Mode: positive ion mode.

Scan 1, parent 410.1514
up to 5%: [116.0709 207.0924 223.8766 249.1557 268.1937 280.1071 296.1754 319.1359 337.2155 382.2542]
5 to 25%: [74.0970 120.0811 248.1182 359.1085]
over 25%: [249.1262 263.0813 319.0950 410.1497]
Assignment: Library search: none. No confident formula. Small ions: 120.0811 C8H10N+, 74.0970 C4H12N+. RT = 2.6 min

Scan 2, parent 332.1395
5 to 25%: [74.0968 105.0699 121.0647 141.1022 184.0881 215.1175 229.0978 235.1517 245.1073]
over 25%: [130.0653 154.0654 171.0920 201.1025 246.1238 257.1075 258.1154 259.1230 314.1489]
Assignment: Ion formula probably C20H18N3O2+. Another ion of the same compound would help confirm this. RT = 2.6 min.
Peak formulas, by exact mass: 105.0699: C8H9+ | 121.0647: C8H9O+ | 130.0653: C9H8N+ | 154.0654: C11H8N+ loss of C9H10N2O2 | 171.0920: C11H11N2+ loss of C9H7NO2 | 184.0881: C11H10N3+ loss of C9H8O2 | 201.1025: C12H13N2O+ loss of C8H5NO | 229.0978: C13H13N2O2+ loss of C7H5N | 245.1073: C17H13N2+ loss of C3H5NO2 | 257.1075: C18H13N2+ loss of C2H5NO2 | 258.1154: C18H14N2+• | 259.1230: C18H15N2+ loss of C2H3NO2

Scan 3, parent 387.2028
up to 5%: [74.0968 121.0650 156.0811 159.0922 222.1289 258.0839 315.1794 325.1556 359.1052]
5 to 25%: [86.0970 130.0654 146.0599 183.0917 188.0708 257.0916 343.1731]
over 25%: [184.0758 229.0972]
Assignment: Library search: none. Formula candidates: C20H27N4O4+ (76% of fragment height). Top candidate: [M+H]+ of C20H26N4O4. If C20H27N4O4+: peaks explained: 229.0972 C13H13N2O2+, 188.0708 C11H10NO2+, 184.0758 C12H10NO+, 183.0917 C12H11N2+, 146.0599 C9H8NO+, 130.0654 C9H8N+, 86.0970 C5H12N+, 74.0968 C4H12N+. RT = 2.6 min

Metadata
Source: Bacillus subtilis
Study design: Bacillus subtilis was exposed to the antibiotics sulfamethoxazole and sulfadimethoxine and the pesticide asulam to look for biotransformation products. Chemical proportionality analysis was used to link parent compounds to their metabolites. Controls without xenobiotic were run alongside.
Treatment: sulfamethoxazole
Data set: ChemProp2-Xenobiotic Metabolism
Tags: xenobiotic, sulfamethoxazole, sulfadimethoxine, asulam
